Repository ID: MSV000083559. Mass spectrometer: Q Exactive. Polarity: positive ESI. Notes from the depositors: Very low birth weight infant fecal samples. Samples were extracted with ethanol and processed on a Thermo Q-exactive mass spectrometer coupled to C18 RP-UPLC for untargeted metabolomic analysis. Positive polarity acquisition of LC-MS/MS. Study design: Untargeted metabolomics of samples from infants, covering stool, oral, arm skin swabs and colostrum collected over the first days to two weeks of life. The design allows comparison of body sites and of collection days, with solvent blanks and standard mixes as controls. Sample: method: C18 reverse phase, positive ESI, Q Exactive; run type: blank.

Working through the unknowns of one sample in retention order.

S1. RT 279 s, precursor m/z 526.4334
- Top, >70%: 89.060 133.086
- High, 30-70%: 71.086 [C5H11+] 57.070 [C4H9+]
- Mid, 10-30%: 85.101 [C6H13+] 177.112 509.405 [C27H57O8+ loss of NH3]
- Low, <10%: 327.202 [C14H31O8+] 447.350 99.117 [C7H15+]
Interpretation: Tentatively CCCCCCCCCCCCCOCCOCCOCCOCCOCCOCCOCCO or a related isomer (C27H56O8, [M+NH4]+). Class: Organooxygen compounds.
Structure candidates for C27H56O8 [M+NH4]+, most likely first: CCCCCCCCCCCCCOCCOCCOCCOCCOCCOCCOCCO: 0.70; CC(C)CCCCCCCCCCOCCOCCOCCOCCOCCOCCOCCO: 0.04; none of these: 0.26

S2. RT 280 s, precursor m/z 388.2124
- Top, >70%: 89.060
- High, 30-70%: 133.086
- Mid, 10-30%: 371.228 177.112 163.076 [C10H11O2+]
- Low, <10%: 90.977 364.714 80.948 135.965 137.115
Interpretation: Best ion formula, uncertain: C22H30NO5+.

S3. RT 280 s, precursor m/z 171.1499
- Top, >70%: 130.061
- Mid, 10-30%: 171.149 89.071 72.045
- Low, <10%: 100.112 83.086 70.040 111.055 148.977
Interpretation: Ion C9H19N2O+, likely [M+H]+ of C9H18N2O; structure open. Some main peaks are unassigned, so the spectrum may be mixed.

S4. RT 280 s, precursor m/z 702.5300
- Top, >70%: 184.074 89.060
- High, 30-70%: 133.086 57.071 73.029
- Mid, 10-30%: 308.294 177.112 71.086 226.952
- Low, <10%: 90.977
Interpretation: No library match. No formula scored well. Small ions: 89.060 C4H9O2+, 73.029 C3H5O2+, 71.086 C5H11+, 57.071 C4H9+. Possible markers: 89.060 (polyethylene glycol unit).

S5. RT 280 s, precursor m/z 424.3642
- Top, >70%: 89.060
- High, 30-70%: 133.086
- Mid, 10-30%: 57.070 [C4H9+] 239.149 [C10H23O6+] 71.086 [C5H11+] 407.336 [C22H47O6+ loss of NH3] 85.101 [C6H13+] 90.977 177.112
- Low, <10%: 408.340
Interpretation: Tentatively Laureth-5, CCCCCCCCCCCCOCCOCCOCCOCCOCCO or a related isomer (C22H46O6, [M+NH4]+). Class: Organooxygen compounds.
Structure candidates for C22H46O6 [M+NH4]+, most likely first: Laureth-5, CCCCCCCCCCCCOCCOCCOCCOCCOCCO: 0.68; CCCCCC(C)CCCCCOCCOCCOCCOCCOCCO: 0.07; CCCCCCCCC(C)CCOCCOCCOCCOCCOCCO: 0.06; CCCCCCC(C)CCCCOCCOCCOCCOCCOCCO: 0.03; none of these: 0.16

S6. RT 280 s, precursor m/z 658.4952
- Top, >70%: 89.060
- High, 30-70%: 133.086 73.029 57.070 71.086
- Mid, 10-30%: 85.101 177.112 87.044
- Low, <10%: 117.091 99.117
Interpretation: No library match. No formula scored well. Small ions: 133.086 C6H13O3+, 117.091 C6H13O2+, 99.117 C7H15+, 89.060 C4H9O2+, 87.044 C4H7O2+, 85.101 C6H13+, 73.029 C3H5O2+, 71.086 C5H11+, 57.070 C4H9+. Possible markers: 133.086 (polyethylene glycol unit), 89.060 (polyethylene glycol unit).

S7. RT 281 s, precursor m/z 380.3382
- Top, >70%: 89.060
- High, 30-70%: 195.123 [C8H19O5+] 133.086 57.070 [C4H9+]
- Mid, 10-30%: 363.311 [C20H43O5+ loss of NH3] 71.086 [C5H11+] 85.101 [C6H13+] 364.315
- Low, <10%: 151.097 [C6H15O4+] 177.112
Interpretation: Likely 3,6,9,12-Tetraoxatetracosan-1-ol, CCCCCCCCCCCCOCCOCCOCCOCCO or a close isomer (C20H42O5, [M+NH4]+). Class: Organooxygen compounds.
Structure candidates for C20H42O5 [M+NH4]+, most likely first: 3,6,9,12-Tetraoxatetracosan-1-ol, CCCCCCCCCCCCOCCOCCOCCOCCO: 0.79; 2-[2-[2-[2-(5-methylundecoxy)ethoxy]ethoxy]ethoxy]ethanol, CCCCCCC(C)CCCCOCCOCCOCCOCCO: 0.05; none of these: 0.16

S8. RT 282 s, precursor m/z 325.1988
- Top, >70%: 325.199 [precursor]
- Low, <10%: 87.044 [C4H7O2+] 80.948 269.137 [C12H22NaO5+ loss of C4H8] 59.050 [C3H7O+] 90.977 73.029 [C3H5O2+] 117.091 [C6H13O2+] 69.070 [C5H9+] 270.139
Interpretation: Best ion formula, uncertain: C16H30NaO5+. This scan alone may not settle the call.

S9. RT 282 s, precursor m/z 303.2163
- Top, >70%: 89.024 [C3H5O3+]
- Mid, 10-30%: 145.086 [C7H13O3+] 71.013 [C3H3O2+] 57.070 [C4H9+]
- Low, <10%: 91.054 [C7H7+] 90.977 212.237 90.027 113.060
Interpretation: [M+H]+ of C16H30O5; best candidate, uncertain: dibutyl 2-butoxybutanedioate, CCCCOC(=O)CC(OCCCC)C(=O)OCCCC.
Structure candidates for C16H30O5 [M+H]+, most likely first: dibutyl 2-butoxybutanedioate, CCCCOC(=O)CC(OCCCC)C(=O)OCCCC: 0.59; bis(2-methylpropyl) 2-(2-methylpropoxy)butanedioate, CC(C)COC(=O)CC(OCC(C)C)C(=O)OCC(C)C: 0.09; none of these: 0.32

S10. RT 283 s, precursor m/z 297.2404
- Top, >70%: 297.241 [precursor] 87.044 [C4H7O2+]
- Mid, 10-30%: 90.977 80.948
- Low, <10%: 109.102 [C8H13+] 175.097 95.086 [C7H11+] 81.070 [C6H9+] 69.070 [C5H9+] 57.071 [C4H9+]
Interpretation: Likely 2-(2-dodecoxyethoxy)ethanol, CCCCCCCCCCCCOCCOCCO or a close isomer (C16H34O3, [M+Na]+). Class: Organooxygen compounds. Another ion of the same compound would help confirm this.

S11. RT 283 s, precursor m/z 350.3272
- Top, >70%: 151.097 [C6H15O4+] 89.060
- High, 30-70%: 57.070 [C4H9+] 71.086 [C5H11+] 85.101 [C6H13+]
- Mid, 10-30%: 133.086 333.301 [C19H41O4+ loss of NH3]
- Low, <10%: 152.100 107.070 [C4H11O3+] 99.117 [C7H15+]
Interpretation: Tentatively 2-[2-(2-tridecoxyethoxy)ethoxy]ethanol, CCCCCCCCCCCCCOCCOCCOCCO or a related isomer (C19H40O4, [M+NH4]+). Class: Organooxygen compounds.
Structure candidates for C19H40O4 [M+NH4]+, most likely first: 2-[2-(2-tridecoxyethoxy)ethoxy]ethanol, CCCCCCCCCCCCCOCCOCCOCCO: 0.59; 2-[2-[2-(11-methyldodecoxy)ethoxy]ethoxy]ethanol, CC(C)CCCCCCCCCCOCCOCCOCCO: 0.07; none of these: 0.34

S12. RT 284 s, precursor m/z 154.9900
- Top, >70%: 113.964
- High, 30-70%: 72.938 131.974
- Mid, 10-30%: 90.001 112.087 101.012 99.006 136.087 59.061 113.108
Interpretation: Likely iron adduct ion: FeC4H7N2O+.

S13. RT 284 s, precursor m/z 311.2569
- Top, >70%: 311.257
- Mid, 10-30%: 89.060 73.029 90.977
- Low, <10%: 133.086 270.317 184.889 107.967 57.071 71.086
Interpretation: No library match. No formula scored well. Small ions: 133.086 C6H13O3+, 89.060 C4H9O2+, 73.029 C3H5O2+, 71.086 C5H11+, 57.071 C4H9+. Possible markers: 133.086 (polyethylene glycol unit), 89.060 (polyethylene glycol unit).

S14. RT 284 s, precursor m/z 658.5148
- Top, >70%: 89.060 [C4H9O2+]
- High, 30-70%: 133.086 [C6H13O3+]
- Mid, 10-30%: 57.070 [C4H9+] 71.086 [C5H11+]
- Low, <10%: 73.029 [C3H5O2+] 85.101 [C6H13+] 177.113 [C8H17O4+] 204.087 [C8H14NO5+] 73.065 [C4H9O+] 138.055
Interpretation: Tentatively C13-Alcohol-10-ethoxylate, CCCCCCCCCCCCCOCCOCCOCCOCCOCCOCCOCCOCCOCCOCCO or a related isomer (C33H68O11, [M+NH4]+). Class: Organooxygen compounds.
Structure candidates for C33H68O11 [M+NH4]+, most likely first: C13-Alcohol-10-ethoxylate, CCCCCCCCCCCCCOCCOCCOCCOCCOCCOCCOCCOCCOCCOCCO: 0.52; CC(C)CCCCCCCCCCOCCOCCOCCOCCOCCOCCOCCOCCOCCOCCO: 0.05; none of these: 0.43

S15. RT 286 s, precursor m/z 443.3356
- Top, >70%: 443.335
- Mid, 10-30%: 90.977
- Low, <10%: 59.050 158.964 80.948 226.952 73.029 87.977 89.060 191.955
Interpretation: Ion formula C23H48NaO6+; adduct and structure open. Another ion of the same compound would help confirm this.
